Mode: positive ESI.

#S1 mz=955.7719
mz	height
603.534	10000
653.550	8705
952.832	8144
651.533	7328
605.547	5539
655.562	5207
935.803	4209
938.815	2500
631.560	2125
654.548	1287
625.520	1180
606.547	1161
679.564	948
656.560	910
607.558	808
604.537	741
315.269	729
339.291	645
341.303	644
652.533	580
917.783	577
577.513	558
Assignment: Best ion formula, uncertain: C61H104NaO6+. tR 632 s.
Peak assignments: 631.560 C39H76NaO4+ | 605.547 C37H74NaO4+ | 339.291 C21H39O3+ | 315.269 C22H35O+

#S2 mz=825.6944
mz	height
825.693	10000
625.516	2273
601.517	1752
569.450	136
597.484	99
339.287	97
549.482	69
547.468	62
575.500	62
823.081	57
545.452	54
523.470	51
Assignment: Best ion formula, uncertain: C51H94NaO6+. tR 606 s.
Peak assignments: 825.693 precursor | 625.516 C39H70NaO4+ | 597.484 C37H66NaO4+ | 339.287 C19H40NaO3+

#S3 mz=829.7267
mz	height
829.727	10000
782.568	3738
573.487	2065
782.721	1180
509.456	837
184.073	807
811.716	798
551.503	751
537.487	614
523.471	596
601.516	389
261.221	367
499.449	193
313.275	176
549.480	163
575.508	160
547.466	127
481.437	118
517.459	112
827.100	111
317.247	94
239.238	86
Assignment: Best ion formula, uncertain: C53H97O6+. Likely class: Glycerolipids. tR 608 s.
Peak assignments: 829.727 precursor | 811.716 C53H95O5+ (H2O lost) | 601.516 C39H69O4+ | 573.487 C37H65O4+ | 551.503 C35H67O4+ | 537.487 C34H65O4+ | 523.471 C33H63O4+ | 509.456 C32H61O4+ | 499.449 C34H59O2+ | 313.275 C19H37O3+ | 261.221 C18H29O+ | 184.073 C9H12O4+•

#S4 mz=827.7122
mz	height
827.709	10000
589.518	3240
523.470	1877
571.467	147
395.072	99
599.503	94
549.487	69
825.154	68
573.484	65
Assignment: Ion C51H96NaO6+, likely [M+Na]+ of C51H96O6; structure open. Likely class: Glycerolipids. tR 618 s.
Peak assignments: 827.709 precursor | 571.467 C35H64NaO4+

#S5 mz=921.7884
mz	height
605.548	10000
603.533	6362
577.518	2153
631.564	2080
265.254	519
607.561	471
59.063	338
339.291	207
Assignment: Best ion formula, uncertain: C58H106NaO6+. tR 644 s.
Peak assignments: 607.561 C37H76NaO4+ | 265.254 C18H33O+

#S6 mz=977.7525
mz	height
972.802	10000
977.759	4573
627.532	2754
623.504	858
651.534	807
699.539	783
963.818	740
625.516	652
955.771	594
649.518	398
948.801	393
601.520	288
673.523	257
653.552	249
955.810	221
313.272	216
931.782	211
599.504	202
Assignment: Best ion formula, uncertain: C63H102NaO6+. Some main peaks are unassigned, so the spectrum may be mixed. tR 610 s.

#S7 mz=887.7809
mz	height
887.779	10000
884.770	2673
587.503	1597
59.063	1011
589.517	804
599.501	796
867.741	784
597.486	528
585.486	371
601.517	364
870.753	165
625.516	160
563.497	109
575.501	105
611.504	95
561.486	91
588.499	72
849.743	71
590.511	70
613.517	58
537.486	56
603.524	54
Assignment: Composition C55H103N2O6+; not identified further. Another ion of the same compound would help confirm this. tR 607 s.

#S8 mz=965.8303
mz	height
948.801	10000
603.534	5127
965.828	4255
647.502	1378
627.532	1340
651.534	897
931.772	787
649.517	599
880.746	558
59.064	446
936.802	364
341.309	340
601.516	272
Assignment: Best ion formula, uncertain: C61H109N2O6+. tR 620 s.
Peak assignments: 965.828 precursor | 948.801 C61H106NO6+ (NH3 lost) | 647.502 C38H67N2O6+

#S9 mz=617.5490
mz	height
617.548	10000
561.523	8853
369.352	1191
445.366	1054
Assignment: Tentative formulas, best first: C40H73O4+ 0.81. The first would be C40H72O4 as [M+H]+. Under C40H73O4+: peaks explained: 561.523 C37H69O3+, 445.366 C29H49O3+, 369.352 C27H45+. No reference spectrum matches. tR 643 s.

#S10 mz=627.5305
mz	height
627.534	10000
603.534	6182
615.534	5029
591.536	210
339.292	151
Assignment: Likely inorganic or metal-containing ion. tR 629 s.

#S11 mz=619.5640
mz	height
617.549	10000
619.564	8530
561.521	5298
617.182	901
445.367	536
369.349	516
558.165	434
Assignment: Likely inorganic or metal-containing ion. This scan alone may not settle the call. tR 643 s.

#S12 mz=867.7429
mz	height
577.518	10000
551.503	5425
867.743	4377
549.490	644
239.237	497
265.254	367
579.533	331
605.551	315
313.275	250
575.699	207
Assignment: Best ion formula, uncertain: C56H99O6+. This scan alone may not settle the call. tR 629 s.
Peak assignments: 867.743 precursor | 577.518 C37H69O4+ | 551.503 C35H67O4+ | 549.490 C35H65O4+ | 239.237 C16H31O+

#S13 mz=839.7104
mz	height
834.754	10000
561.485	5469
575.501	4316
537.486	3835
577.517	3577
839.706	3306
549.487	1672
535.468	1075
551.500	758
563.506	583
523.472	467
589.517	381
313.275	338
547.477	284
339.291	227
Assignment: Best ion formula, uncertain: C52H96NaO6+. tR 616 s.
Peak assignments: 839.706 precursor | 563.506 C36H67O4+ | 551.500 C33H68NaO4+ | 535.468 C32H64NaO4+

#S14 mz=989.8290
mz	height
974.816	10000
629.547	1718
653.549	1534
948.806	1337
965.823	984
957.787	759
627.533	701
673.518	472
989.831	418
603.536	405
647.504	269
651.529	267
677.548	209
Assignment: Composition C63H109N2O6+; not identified further. Another ion of the same compound would help confirm this. tR 620 s.

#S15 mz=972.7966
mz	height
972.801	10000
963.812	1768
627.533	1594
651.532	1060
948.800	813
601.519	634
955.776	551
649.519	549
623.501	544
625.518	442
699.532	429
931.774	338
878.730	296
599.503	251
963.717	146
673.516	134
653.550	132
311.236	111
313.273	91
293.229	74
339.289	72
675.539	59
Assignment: Composition C63H106NO6+; not identified further. Likely class: Glycerolipids. tR 609 s.
Peak assignments: 972.801 precursor | 955.776 C63H103O6+ (NH3 lost) | 931.774 C61H103O6+ (C2H3N lost) | 699.532 C47H71O4+ | 673.516 C45H69O4+ | 653.550 C43H73O4+ | 651.532 C43H71O4+ | 649.519 C43H69O4+ | 627.533 C41H71O4+ | 625.518 C41H69O4+ | 623.501 C41H67O4+ | 601.519 C39H69O4+ | 599.503 C39H67O4+ | 339.289 C21H39O3+ | 313.273 C19H37O3+ | 311.236 C22H31O+

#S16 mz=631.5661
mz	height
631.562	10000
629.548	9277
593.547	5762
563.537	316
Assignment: Likely inorganic or metal-containing ion. tR 641 s.

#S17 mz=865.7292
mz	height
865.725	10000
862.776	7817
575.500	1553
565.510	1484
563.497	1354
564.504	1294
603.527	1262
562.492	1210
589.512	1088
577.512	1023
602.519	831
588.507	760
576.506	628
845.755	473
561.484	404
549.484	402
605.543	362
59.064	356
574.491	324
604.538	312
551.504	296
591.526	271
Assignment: Best ion formula, uncertain: C54H98NaO6+. Another ion of the same compound would help confirm this. tR 617 s.

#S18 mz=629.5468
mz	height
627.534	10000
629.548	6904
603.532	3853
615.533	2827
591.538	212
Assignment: Likely inorganic or metal-containing ion. tR 629 s.

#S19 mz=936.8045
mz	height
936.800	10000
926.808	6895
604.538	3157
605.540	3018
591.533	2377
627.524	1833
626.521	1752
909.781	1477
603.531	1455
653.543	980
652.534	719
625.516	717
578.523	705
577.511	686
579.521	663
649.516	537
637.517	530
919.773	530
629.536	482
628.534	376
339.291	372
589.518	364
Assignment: Best ion formula, uncertain: C60H106NO6+. tR 619 s.

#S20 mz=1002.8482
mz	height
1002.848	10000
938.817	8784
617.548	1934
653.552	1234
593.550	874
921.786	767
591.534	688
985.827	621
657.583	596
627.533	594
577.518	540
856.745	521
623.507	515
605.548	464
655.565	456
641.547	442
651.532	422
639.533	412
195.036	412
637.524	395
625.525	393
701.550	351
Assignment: Best ion formula, uncertain: C65H112NO6+. This scan alone may not settle the call. tR 630 s.
Peak assignments: 1002.848 precursor | 985.827 C65H109O6+ (NH3 lost) | 938.817 C60H108NO6+ (C5H4 lost) | 921.786 C60H105O6+ (C5H7N lost) | 657.583 C43H77O4+ | 655.565 C43H75O4+ | 653.552 C43H73O4+ | 651.532 C43H71O4+ | 639.533 C42H71O4+ | 627.533 C41H71O4+ | 623.507 C41H67O4+ | 617.548 C40H73O4+ | 605.548 C39H73O4+ | 593.550 C38H73O4+ | 591.534 C38H71O4+ | 577.518 C37H69O4+

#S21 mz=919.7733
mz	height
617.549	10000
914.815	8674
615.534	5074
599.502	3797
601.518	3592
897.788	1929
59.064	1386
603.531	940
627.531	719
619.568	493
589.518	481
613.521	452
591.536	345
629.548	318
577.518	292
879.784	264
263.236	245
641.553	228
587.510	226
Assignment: Best ion formula, uncertain: C58H104NaO6+. tR 631 s.
Peak assignments: 627.531 C39H72NaO4+ | 613.521 C40H69O4+

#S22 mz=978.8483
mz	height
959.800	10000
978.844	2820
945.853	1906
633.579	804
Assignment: Composition C61H113NNaO6+; not identified further. Another ion of the same compound would help confirm this. Some main peaks are unassigned, so the spectrum may be mixed. tR 645 s.

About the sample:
Sample origin: Rattus norvegicus
Preparation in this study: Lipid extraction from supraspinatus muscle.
Sample: health: rotator cuff tear; time: 30 days after surgery; material: supraspinatus muscle; setting: left shoulder
Project: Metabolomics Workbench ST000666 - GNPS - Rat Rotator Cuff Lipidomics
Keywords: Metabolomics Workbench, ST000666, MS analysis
